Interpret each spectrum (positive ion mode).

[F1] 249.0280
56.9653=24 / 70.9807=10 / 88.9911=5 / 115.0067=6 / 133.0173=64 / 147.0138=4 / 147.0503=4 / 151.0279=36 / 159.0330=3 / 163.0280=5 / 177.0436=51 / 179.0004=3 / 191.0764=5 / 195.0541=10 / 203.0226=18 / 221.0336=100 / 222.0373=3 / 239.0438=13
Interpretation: Likely calcium adduct ion: CaC7H13O7+. RT = 0.4 min

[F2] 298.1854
86.0965=30 / 87.0442=30 (C4H7O2+) / 89.0597=54 (C4H9O2+) / 103.0389=91 (C4H7O3+) / 103.1230=26 / 121.0860=30 / 131.0702=28 (C6H11O3+) / 133.0860=61 / 147.0650=15 (C6H11O4+) / 152.0567=15 / 164.0238=16 / 207.1228=57 (C9H19O5+ (C3H9NO2 lost)) / 218.0702=22 / 235.1177=34 (C10H19O6+ (C2H9NO lost)) / 239.1142=19 / 253.1280=100 (C10H21O7+ (C2H7N lost)) / 258.0646=28 / 276.0749=97
Interpretation: Ion formula C12H28NO7+; adduct and structure open. A better scan would help confirm this. RT = 0.5 min

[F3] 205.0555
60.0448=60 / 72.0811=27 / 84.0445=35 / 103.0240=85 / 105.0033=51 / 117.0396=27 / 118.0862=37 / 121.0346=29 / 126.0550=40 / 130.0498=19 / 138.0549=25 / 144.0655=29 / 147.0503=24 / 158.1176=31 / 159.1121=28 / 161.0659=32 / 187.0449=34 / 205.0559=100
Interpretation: Precursor loses H2O to 187.0449, CO2 to 161.0659. No confident formula. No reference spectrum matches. RT = 0.4 min

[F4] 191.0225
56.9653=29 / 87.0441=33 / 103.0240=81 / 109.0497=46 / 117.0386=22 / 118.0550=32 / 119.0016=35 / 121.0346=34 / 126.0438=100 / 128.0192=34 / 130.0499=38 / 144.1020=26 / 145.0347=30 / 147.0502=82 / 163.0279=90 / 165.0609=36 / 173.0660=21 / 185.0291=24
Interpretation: Likely calcium adduct ion: CaC5H11O5+. A better scan would help confirm this. RT = 0.4 min

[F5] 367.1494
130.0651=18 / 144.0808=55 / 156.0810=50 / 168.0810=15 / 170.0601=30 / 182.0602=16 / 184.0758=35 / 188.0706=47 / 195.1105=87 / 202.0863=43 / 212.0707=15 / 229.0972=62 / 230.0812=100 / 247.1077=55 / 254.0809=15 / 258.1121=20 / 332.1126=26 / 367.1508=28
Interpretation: Precursor loses H2O + NH3 to 332.1126. Tentative formulas, best first: C17H23N2O7+, score 0.91. If right, neutral C17H22N2O7, [M+H]+. Assuming C17H23N2O7+: fragments: 332.1126 C17H18NO6+, 258.1121 C15H16NO3+, 254.0809 C15H12NO3+, 247.1077 C13H15N2O3+, 230.0812 C13H12NO3+, 229.0972 C13H13N2O2+, 202.0863 C12H12NO2+, 188.0706 C11H10NO2+, 184.0758 C12H10NO+, 182.0602 C12H8NO+, 170.0601 C11H8NO+, 168.0810 C12H10N+, 156.0810 C11H10N+, 144.0808 C10H10N+, 130.0651 C9H8N+. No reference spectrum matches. RT = 0.5 min

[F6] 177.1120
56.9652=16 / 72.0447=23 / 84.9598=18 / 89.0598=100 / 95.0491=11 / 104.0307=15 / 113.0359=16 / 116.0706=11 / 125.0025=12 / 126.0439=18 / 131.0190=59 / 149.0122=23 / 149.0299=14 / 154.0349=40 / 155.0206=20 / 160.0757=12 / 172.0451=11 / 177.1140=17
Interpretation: Ion formula C8H17O4+; adduct and structure open. Some main peaks are unassigned, so the spectrum may be mixed. RT = 0.4 min

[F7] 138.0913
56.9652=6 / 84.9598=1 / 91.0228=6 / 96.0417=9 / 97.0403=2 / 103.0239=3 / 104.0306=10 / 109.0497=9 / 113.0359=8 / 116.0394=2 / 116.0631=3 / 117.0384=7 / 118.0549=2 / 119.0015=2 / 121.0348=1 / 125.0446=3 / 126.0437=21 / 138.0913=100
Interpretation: Ion formula C8H12NO+; adduct and structure open. A better scan would help confirm this. RT = 0.5 min

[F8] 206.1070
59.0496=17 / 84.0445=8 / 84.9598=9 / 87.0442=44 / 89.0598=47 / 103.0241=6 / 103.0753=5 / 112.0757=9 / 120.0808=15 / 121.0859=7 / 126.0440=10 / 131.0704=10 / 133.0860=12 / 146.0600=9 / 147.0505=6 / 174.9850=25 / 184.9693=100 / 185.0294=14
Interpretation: By mass alone: 112.0757 C6H10NO+, 84.0445 C4H6NO+, 59.0496 C3H7O+. No confident formula. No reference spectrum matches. RT = 0.5 min

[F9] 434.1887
70.0654=7 (C4H8N+) / 72.0810=17 (C4H10N+) / 112.0393=5 (C5H6NO2+) / 112.1120=5 (C7H14N+) / 127.0866=15 (C6H11N2O+) / 159.0589=4 (C6H11N2OS+) / 169.0972=40 (C8H13N2O2+) / 183.1128=4 (C9H15N2O2+) / 201.0692=23 / 235.0572=4 / 240.1707=5 (C12H22N3O2+) / 257.1973=4 (C12H25N4O2+) / 272.1419=4 (C12H22N3O2S+) / 306.1297=6 (C12H24N3O2S2+) / 323.1569=12 (C12H27N4O2S2+) / 392.1782=4 (C15H30N5O3S2+ (C2H2O lost)) / 416.1782=7 (C17H30N5O3S2+ (H2O lost)) / 434.1900=100 (C17H32N5O4S2+ (precursor))
Interpretation: Ion C17H32N5O4S2+, likely [M+H]+ of C17H31N5O4S2; structure open. RT = 0.4 min

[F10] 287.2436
100.0757=100 (C5H10NO+) / 101.0789=3 / 171.1492=92 (C9H19N2O+) / 172.1529=4 / 269.2332=5 (C14H29N4O+ (H2O lost)) / 287.2436=21 (C14H31N4O2+ (precursor))
Interpretation: [M+H]+ of C14H30N4O2, probably N1,N12-Diacetylspermine, CC(=O)NCCCNCCCCNCCCNC(C)=O. RT = 0.4 min.
Structure candidates for C14H30N4O2 [M+H]+, most likely first: 73% N1,N12-Diacetylspermine, CC(=O)NCCCNCCCCNCCCNC(C)=O; 27% not listed

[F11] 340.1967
59.0496=3 / 77.0599=3 / 86.0965=90 (C5H12N+) / 87.0441=9 (C4H7O2+) / 87.0997=2 / 89.0597=4 / 103.0389=10 (C4H7O3+) / 103.0753=2 / 128.1069=3 / 132.1019=100 (C6H14NO2+) / 133.1055=3 / 145.1335=19 / 146.1376=2 / 163.0965=19 (C7H15O4+) / 189.0434=2 / 191.0913=6 (C8H15O5+) / 207.0543=5 / 209.1022=16 (C8H17O6+)
Interpretation: Ion formula probably C14H30NO8+. RT = 0.4 min

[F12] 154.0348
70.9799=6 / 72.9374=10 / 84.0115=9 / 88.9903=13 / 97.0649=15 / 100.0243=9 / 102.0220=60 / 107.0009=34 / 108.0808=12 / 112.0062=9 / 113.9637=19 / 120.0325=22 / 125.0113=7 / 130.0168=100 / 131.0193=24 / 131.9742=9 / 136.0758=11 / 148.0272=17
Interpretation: No confident formula. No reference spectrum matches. RT = 0.5 min

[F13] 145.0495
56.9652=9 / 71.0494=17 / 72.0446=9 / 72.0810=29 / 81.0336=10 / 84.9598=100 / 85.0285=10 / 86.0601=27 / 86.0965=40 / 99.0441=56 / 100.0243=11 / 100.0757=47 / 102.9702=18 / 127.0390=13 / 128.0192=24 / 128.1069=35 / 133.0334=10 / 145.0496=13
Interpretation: Precursor loses H2O to 127.0390, CH2O2 to 99.0441, C2H2O3 to 71.0494. By mass alone: 127.0390 C6H7O3+, 99.0441 C5H7O2+, 85.0285 C4H5O2+, 81.0336 C5H5O+, 72.0446 C3H6NO+, 71.0494 C4H7O+. No confident formula. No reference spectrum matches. RT = 0.4 min

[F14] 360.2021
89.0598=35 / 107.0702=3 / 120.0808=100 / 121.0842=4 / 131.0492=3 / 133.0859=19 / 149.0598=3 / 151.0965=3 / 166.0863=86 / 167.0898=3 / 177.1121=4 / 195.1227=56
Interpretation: Tentative formulas, best first: C17H30NO7+, score 0.65. Assuming C17H30NO7+: main product ions: 195.1227 C8H19O5+, 177.1121 C8H17O4+, 166.0863 C9H12NO2+, 89.0598 C4H9O2+. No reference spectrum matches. RT = 0.5 min

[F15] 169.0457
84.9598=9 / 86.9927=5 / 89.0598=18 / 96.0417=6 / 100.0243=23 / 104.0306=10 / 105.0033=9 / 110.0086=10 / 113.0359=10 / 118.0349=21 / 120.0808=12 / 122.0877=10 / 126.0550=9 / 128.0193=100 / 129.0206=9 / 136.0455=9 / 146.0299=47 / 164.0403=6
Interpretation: Likely magnesium adduct ion: MgC5H9N2O3+. A better scan would help confirm this. RT = 0.4 min

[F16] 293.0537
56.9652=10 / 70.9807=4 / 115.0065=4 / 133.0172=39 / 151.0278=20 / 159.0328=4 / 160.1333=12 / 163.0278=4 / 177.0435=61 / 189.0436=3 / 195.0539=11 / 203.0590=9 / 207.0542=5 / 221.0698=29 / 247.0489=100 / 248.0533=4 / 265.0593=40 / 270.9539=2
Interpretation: Likely calcium adduct ion: CaC9H17O8+. RT = 0.5 min

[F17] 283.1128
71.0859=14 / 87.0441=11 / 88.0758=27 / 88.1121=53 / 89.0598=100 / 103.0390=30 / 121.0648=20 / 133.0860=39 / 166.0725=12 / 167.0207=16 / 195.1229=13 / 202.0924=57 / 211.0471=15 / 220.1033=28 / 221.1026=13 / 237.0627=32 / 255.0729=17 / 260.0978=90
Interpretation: By mass alone: 121.0648 C8H9O+, 103.0390 C4H7O3+, 89.0598 C4H9O2+, 88.1121 C5H14N+, 88.0758 C4H10NO+, 87.0441 C4H7O2+, 71.0859 C5H11+. Often a marker: 89.0598 (polyethylene glycol unit); isomers are possible. No confident formula. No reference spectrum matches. RT = 0.5 min

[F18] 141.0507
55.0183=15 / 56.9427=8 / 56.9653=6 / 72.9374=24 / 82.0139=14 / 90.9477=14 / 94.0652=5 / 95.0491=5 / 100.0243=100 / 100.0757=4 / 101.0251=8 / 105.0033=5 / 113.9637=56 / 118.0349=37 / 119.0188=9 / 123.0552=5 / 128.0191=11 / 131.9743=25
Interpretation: Likely magnesium adduct ion: MgC4H9N2O2+. RT = 0.5 min

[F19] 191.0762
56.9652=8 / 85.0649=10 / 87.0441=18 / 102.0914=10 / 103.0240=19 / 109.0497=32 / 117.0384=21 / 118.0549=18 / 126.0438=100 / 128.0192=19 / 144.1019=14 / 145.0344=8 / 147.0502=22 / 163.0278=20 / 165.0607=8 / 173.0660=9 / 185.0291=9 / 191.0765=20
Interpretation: No confident formula. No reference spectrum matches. RT = 0.4 min

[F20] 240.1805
84.0808=2 / 84.9598=8 / 89.0597=69 (C4H9O2+) / 107.0702=7 (C4H11O3+) / 133.0859=37 / 151.0967=6 (C6H15O4+ (C4H11NO lost)) / 177.1122=7 (C8H17O4+ (C2H9NO lost)) / 194.0809=4 / 195.1228=100 (C8H19O5+ (C2H7N lost)) / 196.1259=4 / 213.1087=5 / 216.9508=6 / 218.0877=4 / 234.9614=6
Interpretation: [M+NH4]+ of C10H22O5, probably 3,6,9,12-Tetraoxatetradecan-1-ol, CCOCCOCCOCCOCCO. RT = 0.4 min.
Structure candidates for C10H22O5 [M+NH4]+, most likely first: 72% 3,6,9,12-Tetraoxatetradecan-1-ol, CCOCCOCCOCCOCCO; 28% not listed

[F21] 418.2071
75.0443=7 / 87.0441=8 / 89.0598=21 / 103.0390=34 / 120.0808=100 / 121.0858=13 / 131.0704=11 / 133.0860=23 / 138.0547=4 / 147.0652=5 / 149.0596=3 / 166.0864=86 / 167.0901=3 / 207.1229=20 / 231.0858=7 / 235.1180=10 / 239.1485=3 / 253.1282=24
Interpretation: Tentative formulas, best first: C19H32NO9+, score 0.89. If right, neutral C19H28O9, [M+NH4]+. Assuming C19H32NO9+: main product ions: 253.1282 C10H21O7+, 235.1180 C10H19O6+, 231.0858 C10H15O6+, 207.1229 C9H19O5+, 166.0864 C9H12NO2+, 147.0652 C6H11O4+, 131.0704 C6H11O3+, 103.0390 C4H7O3+, 89.0598 C4H9O2+, 87.0441 C4H7O2+, 75.0443 C3H7O2+. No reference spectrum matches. RT = 0.5 min

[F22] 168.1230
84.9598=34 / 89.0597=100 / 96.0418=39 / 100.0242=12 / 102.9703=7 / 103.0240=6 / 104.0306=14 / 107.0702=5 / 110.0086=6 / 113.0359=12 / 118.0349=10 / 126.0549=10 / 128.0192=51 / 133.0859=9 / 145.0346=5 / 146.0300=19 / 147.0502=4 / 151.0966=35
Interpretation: [M+NH4]+ of C6H14O4; best candidate, uncertain: Triethylene glycol, OCCOCCOCCO. RT = 0.4 min

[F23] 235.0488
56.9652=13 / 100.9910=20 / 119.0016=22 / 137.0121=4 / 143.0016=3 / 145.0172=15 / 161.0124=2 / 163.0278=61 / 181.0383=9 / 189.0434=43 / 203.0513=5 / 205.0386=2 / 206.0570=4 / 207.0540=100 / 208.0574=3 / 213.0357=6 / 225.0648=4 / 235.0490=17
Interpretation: Reads as metal adduct ion. RT = 0.4 min

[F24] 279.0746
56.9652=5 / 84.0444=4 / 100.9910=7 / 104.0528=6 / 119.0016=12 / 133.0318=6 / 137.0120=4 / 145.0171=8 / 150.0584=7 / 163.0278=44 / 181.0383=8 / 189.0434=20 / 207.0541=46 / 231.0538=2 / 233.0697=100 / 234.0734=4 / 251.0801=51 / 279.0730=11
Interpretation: Reads as metal adduct ion. RT = 0.4 min

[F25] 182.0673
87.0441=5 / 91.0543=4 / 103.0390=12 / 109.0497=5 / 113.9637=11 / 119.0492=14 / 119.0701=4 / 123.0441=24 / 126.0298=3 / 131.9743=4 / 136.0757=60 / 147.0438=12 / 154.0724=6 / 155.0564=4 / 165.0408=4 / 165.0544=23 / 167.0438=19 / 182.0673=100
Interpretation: Ion C6H8N5O2+, likely [M+H]+ of C6H7N5O2; structure open. RT = 0.4 min

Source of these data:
Species: Homo sapiens
Acquired on: Q Exactive
Study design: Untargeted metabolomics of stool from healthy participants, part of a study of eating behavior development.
Run details: method: C18 RP-UHPLC, Q Exactive, positive mode; material: stool; extract: ethanol-water (9:1); clinical group: healthy
Data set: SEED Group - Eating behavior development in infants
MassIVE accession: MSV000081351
